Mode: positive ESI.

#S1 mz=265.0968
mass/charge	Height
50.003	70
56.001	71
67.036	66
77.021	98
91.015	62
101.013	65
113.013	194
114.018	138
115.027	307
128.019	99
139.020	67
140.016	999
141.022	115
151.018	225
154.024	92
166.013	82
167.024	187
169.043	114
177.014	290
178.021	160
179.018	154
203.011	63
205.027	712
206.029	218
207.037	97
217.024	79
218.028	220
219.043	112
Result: Best ion formula, uncertain: C16H13N2O2+. This scan alone may not settle the call. Much of the strong signal is not assigned to this ion. tR 1.3 min.

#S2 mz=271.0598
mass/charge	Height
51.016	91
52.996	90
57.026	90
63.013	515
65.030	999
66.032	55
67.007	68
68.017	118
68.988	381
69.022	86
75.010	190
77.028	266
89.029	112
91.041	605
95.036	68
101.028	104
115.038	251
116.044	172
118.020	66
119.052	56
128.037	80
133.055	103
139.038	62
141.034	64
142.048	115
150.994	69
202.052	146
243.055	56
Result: The ion is C15H11O5+. This scan alone may not settle the call. Much of the strong signal is not assigned to this ion. tR 1.2 min.

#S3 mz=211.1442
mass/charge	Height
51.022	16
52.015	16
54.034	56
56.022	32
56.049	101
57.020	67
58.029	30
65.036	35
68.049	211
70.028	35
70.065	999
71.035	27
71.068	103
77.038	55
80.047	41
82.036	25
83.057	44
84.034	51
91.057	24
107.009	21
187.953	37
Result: Assigned ions: 70.065 C4H8N+, 68.049 C4H6N+, 56.049 C3H6N+, 54.034 C3H4N+. Tentatively Cyclo(proline-leucine), CC(C)CC1NC(=O)C2CCCN2C1=O or a related isomer (C11H18N2O2, [M+H]+). (p = 0.50). tR 1.2 min.
Possible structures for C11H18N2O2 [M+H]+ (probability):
  Cyclo(proline-leucine), CC(C)CC1NC(=O)C2CCCN2C1=O: 50%
  not listed: 50%

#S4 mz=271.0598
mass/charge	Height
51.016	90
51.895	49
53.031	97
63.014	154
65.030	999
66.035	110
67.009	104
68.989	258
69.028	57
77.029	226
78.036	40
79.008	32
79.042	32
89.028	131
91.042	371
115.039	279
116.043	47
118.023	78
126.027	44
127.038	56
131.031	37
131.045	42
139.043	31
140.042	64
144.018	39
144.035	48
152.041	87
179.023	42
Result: The ion is C15H11O5+. This scan alone may not settle the call. Much of the strong signal is not assigned to this ion. tR 1.2 min.

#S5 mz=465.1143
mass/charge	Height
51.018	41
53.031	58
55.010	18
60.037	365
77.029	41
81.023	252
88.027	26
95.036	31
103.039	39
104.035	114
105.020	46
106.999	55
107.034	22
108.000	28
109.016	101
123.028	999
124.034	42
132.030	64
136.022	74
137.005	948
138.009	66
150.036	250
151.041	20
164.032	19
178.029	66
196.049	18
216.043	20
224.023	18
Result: Best ion formula, uncertain: C20H21N2O11+. This scan alone may not settle the call. Much of the strong signal is not assigned to this ion. tR 1.2 min.

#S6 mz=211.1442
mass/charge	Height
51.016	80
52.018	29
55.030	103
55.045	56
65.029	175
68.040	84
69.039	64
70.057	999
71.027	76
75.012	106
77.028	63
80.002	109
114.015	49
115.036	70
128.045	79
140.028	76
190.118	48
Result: Best ion formula, uncertain: C11H19N2O2+. This scan alone may not settle the call. Much of the strong signal is not assigned to this ion. tR 1.2 min.

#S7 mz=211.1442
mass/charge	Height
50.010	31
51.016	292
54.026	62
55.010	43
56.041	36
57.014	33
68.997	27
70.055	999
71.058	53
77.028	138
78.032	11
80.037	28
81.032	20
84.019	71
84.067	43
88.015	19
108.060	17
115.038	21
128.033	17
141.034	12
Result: Best ion formula, uncertain: C11H19N2O2+. This scan alone may not settle the call. Much of the strong signal is not assigned to this ion. tR 1.2 min.

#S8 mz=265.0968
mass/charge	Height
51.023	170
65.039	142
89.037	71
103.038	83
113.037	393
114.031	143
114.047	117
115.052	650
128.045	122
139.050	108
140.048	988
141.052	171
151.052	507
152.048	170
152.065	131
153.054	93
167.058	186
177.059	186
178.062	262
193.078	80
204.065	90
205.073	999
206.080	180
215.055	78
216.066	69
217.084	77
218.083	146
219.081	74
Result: Fragments: 140.048 C10H6N+, 115.052 C9H7+. Likely formula C16H12N2O2 ([M+H]+, ion C16H13N2O2+). (p = 0.96). tR 1.3 min.
Possible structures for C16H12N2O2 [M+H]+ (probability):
  Perlolyrine, OCc1ccc(-c2nccc3c2[nH]c2ccccc23)o1: 21%
  2-(1H-indolizino[8,7-b]indol-2-yl)acetic acid, O=C(O)CC1=Cn2ccc3c4ccccc4nc-3c2C1: 7%
  [2-(9H-pyrido[3,4-b]indol-1-yl)furan-3-yl]methanol, OCc1ccoc1-c1nccc2c1[nH]c1ccccc12: 3%
  not listed: 69%

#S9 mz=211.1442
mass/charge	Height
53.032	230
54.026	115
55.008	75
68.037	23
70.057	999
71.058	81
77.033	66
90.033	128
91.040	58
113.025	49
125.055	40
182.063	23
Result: Best ion formula, uncertain: C11H19N2O2+. This scan alone may not settle the call. Much of the strong signal is not assigned to this ion. tR 1.2 min.

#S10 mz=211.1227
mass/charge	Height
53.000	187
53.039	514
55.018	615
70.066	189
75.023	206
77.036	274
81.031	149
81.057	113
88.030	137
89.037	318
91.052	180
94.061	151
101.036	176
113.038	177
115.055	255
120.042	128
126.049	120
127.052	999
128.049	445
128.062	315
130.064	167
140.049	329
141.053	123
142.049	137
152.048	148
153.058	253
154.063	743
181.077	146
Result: The ion is C14H15N2+. This scan alone may not settle the call. Much of the strong signal is not assigned to this ion. tR 1.3 min.

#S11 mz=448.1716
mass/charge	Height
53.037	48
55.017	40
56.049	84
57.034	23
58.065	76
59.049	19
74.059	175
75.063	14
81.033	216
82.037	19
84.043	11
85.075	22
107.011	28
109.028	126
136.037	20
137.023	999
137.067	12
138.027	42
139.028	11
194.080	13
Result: Small ions: 74.059 C3H8NO+, 58.065 C3H8N+, 56.049 C3H6N+. Candidate ion formulas, none certain: C24H27NNaO6+ (score 0.15, explains 92%). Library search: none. tR 1.3 min.

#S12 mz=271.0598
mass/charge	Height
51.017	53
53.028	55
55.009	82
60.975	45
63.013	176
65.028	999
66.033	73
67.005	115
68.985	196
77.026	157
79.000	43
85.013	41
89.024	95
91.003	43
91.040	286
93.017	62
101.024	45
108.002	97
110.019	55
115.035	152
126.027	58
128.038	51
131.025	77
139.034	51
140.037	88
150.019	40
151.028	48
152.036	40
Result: The ion is C15H11O5+. This scan alone may not settle the call. Much of the strong signal is not assigned to this ion. tR 1.2 min.

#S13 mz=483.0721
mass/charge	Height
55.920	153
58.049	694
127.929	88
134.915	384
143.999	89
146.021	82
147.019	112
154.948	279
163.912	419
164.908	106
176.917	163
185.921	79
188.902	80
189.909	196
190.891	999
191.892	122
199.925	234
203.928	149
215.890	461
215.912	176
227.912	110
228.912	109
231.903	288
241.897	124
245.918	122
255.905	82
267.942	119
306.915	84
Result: Likely inorganic or metal-containing ion. (p = 0.80). tR 1.3 min.

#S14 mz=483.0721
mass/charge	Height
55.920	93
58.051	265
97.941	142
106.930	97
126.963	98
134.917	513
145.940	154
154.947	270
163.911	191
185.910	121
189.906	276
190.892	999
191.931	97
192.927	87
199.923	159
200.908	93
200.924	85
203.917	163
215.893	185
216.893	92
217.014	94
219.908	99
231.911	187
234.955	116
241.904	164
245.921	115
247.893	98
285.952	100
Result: Likely inorganic or metal-containing ion. (p = 0.80). tR 1.3 min.

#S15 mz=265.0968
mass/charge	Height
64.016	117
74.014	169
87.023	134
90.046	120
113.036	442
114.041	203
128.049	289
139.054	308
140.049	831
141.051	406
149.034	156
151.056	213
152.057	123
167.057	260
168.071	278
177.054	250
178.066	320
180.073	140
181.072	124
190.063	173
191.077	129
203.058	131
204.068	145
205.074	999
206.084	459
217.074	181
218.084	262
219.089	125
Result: Peaks explained: 205.074 C14H9N2+, 178.066 C13H8N+, 140.049 C10H6N+. Likely formula C16H12N2O2 ([M+H]+, ion C16H13N2O2+). (p = 0.86). tR 1.3 min.
Possible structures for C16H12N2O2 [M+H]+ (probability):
  Perlolyrine, OCc1ccc(-c2nccc3c2[nH]c2ccccc23)o1: 47%
  OCc1ccc(-c2nccc3[nH]c4ccccc4c23)o1: 3%
  not listed: 50%

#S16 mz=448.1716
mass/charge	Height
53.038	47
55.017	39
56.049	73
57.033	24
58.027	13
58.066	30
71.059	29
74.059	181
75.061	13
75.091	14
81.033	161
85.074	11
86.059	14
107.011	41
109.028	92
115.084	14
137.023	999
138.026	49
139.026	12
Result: Small ions: 74.059 C3H8NO+, 56.049 C3H6N+. Candidate ion formulas, none certain: C21H26N3O8+ (score 0.12, explains 95%). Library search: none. tR 1.3 min.

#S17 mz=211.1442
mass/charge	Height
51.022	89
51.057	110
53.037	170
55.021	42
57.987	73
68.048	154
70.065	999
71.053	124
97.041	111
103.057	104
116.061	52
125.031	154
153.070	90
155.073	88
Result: Fragment formulas: 70.065 C4H8N+, 68.048 C4H6N+, 53.037 C4H5+. Tentatively Cyclo(proline-leucine), CC(C)CC1NC(=O)C2CCCN2C1=O or a related isomer (C11H18N2O2, [M+H]+). (p = 0.54). tR 1.2 min.
Possible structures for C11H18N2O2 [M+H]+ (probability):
  Cyclo(proline-leucine), CC(C)CC1NC(=O)C2CCCN2C1=O: 54%
  not listed: 46%

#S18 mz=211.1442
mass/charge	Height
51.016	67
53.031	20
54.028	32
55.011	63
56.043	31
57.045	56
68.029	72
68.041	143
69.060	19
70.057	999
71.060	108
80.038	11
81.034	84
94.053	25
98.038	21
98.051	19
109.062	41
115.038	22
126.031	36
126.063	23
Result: Best ion formula, uncertain: C11H19N2O2+. This scan alone may not settle the call. Much of the strong signal is not assigned to this ion. tR 1.2 min.

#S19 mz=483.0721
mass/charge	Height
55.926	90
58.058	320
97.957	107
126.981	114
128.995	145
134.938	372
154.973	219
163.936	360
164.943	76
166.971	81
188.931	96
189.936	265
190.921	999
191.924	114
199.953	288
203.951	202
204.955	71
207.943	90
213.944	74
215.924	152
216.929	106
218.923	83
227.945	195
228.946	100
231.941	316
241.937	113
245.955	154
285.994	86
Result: Likely inorganic or metal-containing ion. (p = 0.80). tR 1.2 min.

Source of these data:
Species: Antarctic bacteria
Instrument: Agilent QTOF
Preparation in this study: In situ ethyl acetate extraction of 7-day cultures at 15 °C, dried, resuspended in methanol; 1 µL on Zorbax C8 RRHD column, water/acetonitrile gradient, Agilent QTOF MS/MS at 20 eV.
Medium: IMA
Title: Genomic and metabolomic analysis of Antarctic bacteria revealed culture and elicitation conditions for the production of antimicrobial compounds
Keywords: Metabolome, Antarctic, Bacteria
